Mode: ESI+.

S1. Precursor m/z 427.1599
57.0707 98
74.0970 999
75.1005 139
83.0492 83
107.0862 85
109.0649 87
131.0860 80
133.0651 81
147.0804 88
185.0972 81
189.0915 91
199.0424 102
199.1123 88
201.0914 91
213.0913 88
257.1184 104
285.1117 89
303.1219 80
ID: Best ion formula, uncertain: C20H27O10+. Another ion of the same compound would help confirm this. Some main peaks are unassigned, so the spectrum may be mixed. Elutes at 4.1 min.

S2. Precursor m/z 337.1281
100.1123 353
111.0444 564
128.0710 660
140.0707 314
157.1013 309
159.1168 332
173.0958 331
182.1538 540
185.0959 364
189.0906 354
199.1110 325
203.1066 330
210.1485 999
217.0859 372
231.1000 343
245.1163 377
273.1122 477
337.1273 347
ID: Best ion formula, uncertain: C17H21O7+. Estimated probability 0.67. Elutes at 4.1 min.
Peaks: 337.1273: C17H21O7+ precursor; 273.1122: C16H17O4+ (CH2O2 + H2O lost); 217.0859: C13H13O3+; 203.1066: C13H15O2+; 189.0906: C12H13O2+; 185.0959: C13H13O+; 173.0958: C12H13O+; 159.1168: C12H15+; 157.1013: C12H13+; 111.0444: C6H7O2+

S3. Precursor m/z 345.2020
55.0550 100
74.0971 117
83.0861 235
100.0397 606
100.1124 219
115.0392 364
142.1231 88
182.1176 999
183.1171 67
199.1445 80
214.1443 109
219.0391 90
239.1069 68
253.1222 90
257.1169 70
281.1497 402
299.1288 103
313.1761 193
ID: [M+H]+ of C16H28N2O6; a weak lead is COC(=O)CCC(=O)NCCCCCCNC(=O)CCC(=O)OC or something close to it. Estimated probability 0.51. Elutes at 4.1 min.
Peaks: 313.1761: C15H25N2O5+ (CH4O lost); 281.1497: C14H21N2O4+ (C2H8O2 lost); 214.1443: C11H20NO3+; 199.1445: C10H19N2O2+; 183.1171: C14H15+; 182.1176: C10H16NO2+; 142.1231: C8H16NO+; 115.0392: C5H7O3+; 100.1124: C6H14N+; 100.0397: C4H6NO2+; 83.0861: C6H11+; 74.0971: C4H12N+; 55.0550: C4H7+
Candidates for C16H28N2O6 [M+H]+, with the chance of each: 16% COC(=O)CCC(=O)NCCCCCCNC(=O)CCC(=O)OC; 84% other

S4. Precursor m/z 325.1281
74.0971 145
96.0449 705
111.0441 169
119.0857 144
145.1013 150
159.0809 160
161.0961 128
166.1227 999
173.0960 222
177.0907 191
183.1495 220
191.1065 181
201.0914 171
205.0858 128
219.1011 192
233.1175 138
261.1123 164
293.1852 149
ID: C16H21O7+; most likely C16H20O7 as [M+H]+. No structure assigned. Estimated probability 0.85. Elutes at 4.1 min.
Peaks: 261.1123: C15H17O4+ (CH2O2 + H2O lost); 233.1175: C14H17O3+ (C2H4O4 lost); 219.1011: C13H15O3+; 205.0858: C12H13O3+; 201.0914: C13H13O2+; 191.1065: C12H15O2+; 177.0907: C11H13O2+; 173.0960: C12H13O+; 161.0961: C11H13O+; 159.0809: C11H11O+; 145.1013: C11H13+; 119.0857: C9H11+; 111.0441: C6H7O2+

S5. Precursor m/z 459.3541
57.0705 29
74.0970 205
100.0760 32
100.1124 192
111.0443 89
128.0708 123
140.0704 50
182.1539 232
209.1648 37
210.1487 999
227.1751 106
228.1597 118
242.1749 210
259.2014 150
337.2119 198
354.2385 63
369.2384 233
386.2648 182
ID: Low-mass fragments fit 128.0708 C6H10NO2+, 111.0443 C6H7O2+, 100.1124 C6H14N+, 74.0970 C4H12N+. Elutes at 4.1 min.

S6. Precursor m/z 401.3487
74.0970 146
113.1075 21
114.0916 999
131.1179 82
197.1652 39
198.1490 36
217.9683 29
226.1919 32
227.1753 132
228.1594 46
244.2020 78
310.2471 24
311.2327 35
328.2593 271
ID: Low-mass fragments fit 131.1179 C6H15N2O+, 114.0916 C6H12NO+, 74.0970 C4H12N+. Ranked ion formulas (unconfirmed): C21H45N4O3+ 0.35. Elutes at 4.1 min.

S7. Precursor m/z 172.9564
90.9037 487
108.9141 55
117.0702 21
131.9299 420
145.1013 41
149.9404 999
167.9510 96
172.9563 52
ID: Likely inorganic or metal-containing ion. Estimated probability 0.80. Elutes at 4.2 min.

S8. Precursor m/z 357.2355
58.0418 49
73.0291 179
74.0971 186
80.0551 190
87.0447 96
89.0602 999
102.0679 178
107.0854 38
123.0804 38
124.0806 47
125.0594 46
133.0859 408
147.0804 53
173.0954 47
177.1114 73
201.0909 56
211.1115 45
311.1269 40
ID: Low-mass fragments fit 147.0804 C10H11O+, 133.0859 C6H13O3+, 89.0602 C4H9O2+, 87.0447 C4H7O2+, 74.0971 C4H12N+, 73.0291 C3H5O2+. Elutes at 4.2 min.

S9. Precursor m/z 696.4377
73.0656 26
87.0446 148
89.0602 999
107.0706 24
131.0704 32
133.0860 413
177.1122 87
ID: Likely HO-PEG15-OH, OCCOCCOCCOCCOCCOCCOCCOCCOCCOCCOCCOCCOCCOCCOCCO (C30H62O16, [M+NH4]+). Likely class: Organooxygen compounds. Estimated probability 0.89. Elutes at 4.2 min.
Peaks: 177.1122: C8H17O4+ (*CCOCCOCCOCCO); 133.0860: C6H13O3+ (*CCOCCOCCO); 89.0602: C4H9O2+ (*CCOCCO); 87.0446: C4H7O2+
Candidates for C30H62O16 [M+NH4]+, with the chance of each: 89% HO-PEG15-OH, OCCOCCOCCOCCOCCOCCOCCOCCOCCOCCOCCOCCOCCOCCOCCO; 11% other

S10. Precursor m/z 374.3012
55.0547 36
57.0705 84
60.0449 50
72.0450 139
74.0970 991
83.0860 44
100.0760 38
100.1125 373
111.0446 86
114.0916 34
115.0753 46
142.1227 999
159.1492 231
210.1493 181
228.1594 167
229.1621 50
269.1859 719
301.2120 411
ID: Low-mass fragments fit 159.1492 C8H19N2O+, 142.1227 C8H16NO+, 111.0446 C6H7O2+, 100.1125 C6H14N+, 74.0970 C4H12N+, 72.0450 C3H6NO+, 60.0449 C2H6NO+, 57.0705 C4H9+. Elutes at 4.2 min.

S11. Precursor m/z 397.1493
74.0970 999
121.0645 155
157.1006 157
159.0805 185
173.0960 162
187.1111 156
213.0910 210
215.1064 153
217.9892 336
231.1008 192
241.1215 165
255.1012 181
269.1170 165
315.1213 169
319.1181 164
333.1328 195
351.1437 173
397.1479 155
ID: C19H25O9+; most likely C19H24O9 as [M+H]+. No structure assigned. Estimated probability 0.89. Elutes at 4.3 min.
Peaks: 397.1479: C19H25O9+ precursor; 351.1437: C18H23O7+ (CH2O2 lost); 319.1181: C17H19O6+ (C2H6O3 lost); 269.1170: C17H17O3+; 255.1012: C16H15O3+; 215.1064: C14H15O2+; 213.0910: C14H13O2+; 173.0960: C12H13O+; 159.0805: C11H11O+; 157.1006: C12H13+; 121.0645: C8H9O+

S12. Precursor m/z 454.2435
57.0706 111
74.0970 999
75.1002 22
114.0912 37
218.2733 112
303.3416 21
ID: Low-mass fragments fit 74.0970 C4H12N+. Ranked ion formulas (unconfirmed): C23H36NO8+ 0.51. Elutes at 4.3 min.

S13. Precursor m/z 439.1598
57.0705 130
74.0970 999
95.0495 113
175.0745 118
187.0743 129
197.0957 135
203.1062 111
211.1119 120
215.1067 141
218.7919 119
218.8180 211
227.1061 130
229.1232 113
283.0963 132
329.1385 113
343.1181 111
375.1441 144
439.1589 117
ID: Best ion formula, uncertain: C21H27O10+. A better scan would help confirm this. Elutes at 4.3 min.

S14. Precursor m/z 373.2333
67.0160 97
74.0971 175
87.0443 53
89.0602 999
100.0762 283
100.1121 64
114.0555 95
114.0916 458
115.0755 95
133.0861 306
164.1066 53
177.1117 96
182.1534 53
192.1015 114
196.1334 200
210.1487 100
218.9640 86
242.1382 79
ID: [M+H]+ of C18H32N2O6; a weak lead is O=C(O)CCCCCNC(=O)CCCCC(=O)NCCCCCC(=O)O or something close to it. Estimated probability 0.51. Elutes at 4.3 min.
Peaks: 210.1487: C12H20NO2+; 196.1334: C11H18NO2+; 192.1015: C11H14NO2+; 182.1534: C11H20NO+; 177.1117: C8H17O4+; 164.1066: C10H14NO+; 133.0861: C6H13O3+; 115.0755: C6H11O2+; 114.0916: C6H12NO+; 114.0555: C5H8NO2+; 100.1121: C6H14N+; 100.0762: C5H10NO+; 89.0602: C4H9O2+; 87.0443: C4H7O2+; 74.0971: C4H12N+
Candidates for C18H32N2O6 [M+H]+, with the chance of each: 37% O=C(O)CCCCCNC(=O)CCCCC(=O)NCCCCCC(=O)O; 63% other

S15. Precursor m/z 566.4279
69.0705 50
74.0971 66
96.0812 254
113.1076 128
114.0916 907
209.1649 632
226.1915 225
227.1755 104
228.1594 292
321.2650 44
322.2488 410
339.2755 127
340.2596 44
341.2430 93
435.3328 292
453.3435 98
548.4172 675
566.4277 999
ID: [M+H]+ of C30H55N5O5; best candidate, uncertain: O=C1CCCCCNC(=O)CCCCCNC(=O)CCCCCNC(=O)CCCCCNC(=O)CCCCCN1. Estimated probability 0.58. Elutes at 4.3 min.
Peaks: 566.4277: C30H56N5O5+ precursor; 548.4172: C30H54N5O4+ (H2O lost); 453.3435: C24H45N4O4+; 435.3328: C24H43N4O3+; 341.2430: C16H31N5O3+•; 340.2596: C18H34N3O3+; 339.2755: C18H35N4O2+; 322.2488: C18H32N3O2+; 228.1594: C12H22NO3+; 227.1755: C12H23N2O2+; 226.1915: C12H24N3O+; 209.1649: C12H21N2O+; 114.0916: C6H12NO+; 113.1076: C6H13N2+; 96.0812: C6H10N+; 74.0971: C4H12N+; 69.0705: C5H9+
Candidates for C30H55N5O5 [M+H]+, with the chance of each: 58% O=C1CCCCCNC(=O)CCCCCNC(=O)CCCCCNC(=O)CCCCCNC(=O)CCCCCN1; 42% other

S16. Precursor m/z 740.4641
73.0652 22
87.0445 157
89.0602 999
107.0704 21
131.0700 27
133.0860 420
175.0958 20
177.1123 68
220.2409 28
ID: Likely HO-PEG16-OH, OCCOCCOCCOCCOCCOCCOCCOCCOCCOCCOCCOCCOCCOCCOCCOCCO (C32H66O17, [M+NH4]+). Estimated probability 0.84. Elutes at 4.3 min.
Peaks: 177.1123: C8H17O4+ (*CCOCCOCCOCCO); 133.0860: C6H13O3+ (*CCOCCOCCO); 89.0602: C4H9O2+ (*CCOCCO); 87.0445: C4H7O2+
Candidates for C32H66O17 [M+NH4]+, with the chance of each: 84% HO-PEG16-OH, OCCOCCOCCOCCOCCOCCOCCOCCOCCOCCOCCOCCOCCOCCOCCOCCO; 16% other

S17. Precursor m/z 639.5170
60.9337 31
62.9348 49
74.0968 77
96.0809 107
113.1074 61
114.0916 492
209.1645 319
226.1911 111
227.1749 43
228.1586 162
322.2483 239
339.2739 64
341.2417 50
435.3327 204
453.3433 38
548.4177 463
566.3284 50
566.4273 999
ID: Low-mass fragments fit 114.0916 C6H12NO+, 113.1074 C6H13N2+, 96.0809 C6H10N+, 74.0968 C4H12N+. Elutes at 4.3 min.

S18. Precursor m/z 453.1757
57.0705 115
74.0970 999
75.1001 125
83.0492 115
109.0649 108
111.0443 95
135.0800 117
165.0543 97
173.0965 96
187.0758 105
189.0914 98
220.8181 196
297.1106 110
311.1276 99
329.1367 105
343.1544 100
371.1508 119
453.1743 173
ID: Best ion formula, uncertain: C22H29O10+. A better scan would help confirm this. Some main peaks are unassigned, so the spectrum may be mixed. Elutes at 4.4 min.

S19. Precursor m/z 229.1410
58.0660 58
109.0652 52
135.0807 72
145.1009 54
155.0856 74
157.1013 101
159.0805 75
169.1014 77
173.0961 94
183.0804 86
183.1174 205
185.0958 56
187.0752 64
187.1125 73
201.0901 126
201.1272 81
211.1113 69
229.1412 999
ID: The ion is C10H22NaO4+. Another ion of the same compound would help confirm this. Elutes at 4.4 min.

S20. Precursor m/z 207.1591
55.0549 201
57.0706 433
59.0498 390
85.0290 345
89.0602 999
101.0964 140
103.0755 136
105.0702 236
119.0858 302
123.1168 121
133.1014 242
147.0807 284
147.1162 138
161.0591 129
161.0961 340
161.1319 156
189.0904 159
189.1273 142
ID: Likely Triethylene glycol monobutyl ether, CCCCOCCOCCOCCO or a close isomer (C10H22O4, [M+H]+). Estimated probability 0.74. Elutes at 4.4 min.
Peaks: 123.1168: C9H15+ (CH8O4 lost); 119.0858: C9H11+ (CH12O4 lost); 105.0702: C8H9+; 103.0755: C5H11O2+; 101.0964: C6H13O+; 89.0602: C4H9O2+; 85.0290: C4H5O2+; 59.0498: C3H7O+; 57.0706: C4H9+; 55.0549: C4H7+
Candidates for C10H22O4 [M+H]+, with the chance of each: 50% Triethylene glycol monobutyl ether, CCCCOCCOCCOCCO; 50% other

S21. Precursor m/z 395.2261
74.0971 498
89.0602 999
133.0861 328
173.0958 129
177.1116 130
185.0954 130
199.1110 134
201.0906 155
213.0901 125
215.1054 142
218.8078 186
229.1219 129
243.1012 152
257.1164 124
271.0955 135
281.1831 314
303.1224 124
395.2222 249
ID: Low-mass fragments fit 133.0861 C6H13O3+, 89.0602 C4H9O2+, 74.0971 C4H12N+. Elutes at 4.4 min.

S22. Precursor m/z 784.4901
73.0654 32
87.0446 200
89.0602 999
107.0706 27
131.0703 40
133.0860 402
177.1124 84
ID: Likely HO-PEG17-OH, OCCOCCOCCOCCOCCOCCOCCOCCOCCOCCOCCOCCOCCOCCOCCOCCOCCO (C34H70O18, [M+NH4]+). Likely class: Organooxygen compounds. Estimated probability 0.87. Elutes at 4.4 min.
Peaks: 177.1124: C8H17O4+ (*CCOCCOCCOCCO); 133.0860: C6H13O3+ (*CCOCCOCCO); 131.0703: C6H11O3+; 89.0602: C4H9O2+ (*CCOCCO); 87.0446: C4H7O2+
Candidates for C34H70O18 [M+NH4]+, with the chance of each: 87% HO-PEG17-OH, OCCOCCOCCOCCOCCOCCOCCOCCOCCOCCOCCOCCOCCOCCOCCOCCOCCO; 13% other

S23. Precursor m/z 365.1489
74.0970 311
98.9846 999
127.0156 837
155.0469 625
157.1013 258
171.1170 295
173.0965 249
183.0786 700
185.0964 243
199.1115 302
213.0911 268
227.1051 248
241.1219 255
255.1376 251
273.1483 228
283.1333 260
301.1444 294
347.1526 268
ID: The ion is C12H31O8P2+. Elutes at 4.5 min.

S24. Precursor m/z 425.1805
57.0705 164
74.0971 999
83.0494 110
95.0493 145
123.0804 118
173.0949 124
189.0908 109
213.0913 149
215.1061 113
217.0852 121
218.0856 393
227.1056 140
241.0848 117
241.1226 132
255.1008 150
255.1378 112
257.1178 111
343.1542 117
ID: Best ion formula, uncertain: C21H29O9+. A better scan would help confirm this. Elutes at 4.5 min.

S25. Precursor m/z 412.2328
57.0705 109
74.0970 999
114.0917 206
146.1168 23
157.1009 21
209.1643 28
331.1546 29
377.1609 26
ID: Low-mass fragments fit 114.0917 C6H12NO+, 74.0970 C4H12N+. Elutes at 4.5 min.

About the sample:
Source given for the study: environmental samples
Acquired on: Q Exactive
Sample: setting: shipboard incubation experiment; material: seawater dissolved organic matter (PPL extract); method: LC-MS/MS positive mode, Q Exactive
Data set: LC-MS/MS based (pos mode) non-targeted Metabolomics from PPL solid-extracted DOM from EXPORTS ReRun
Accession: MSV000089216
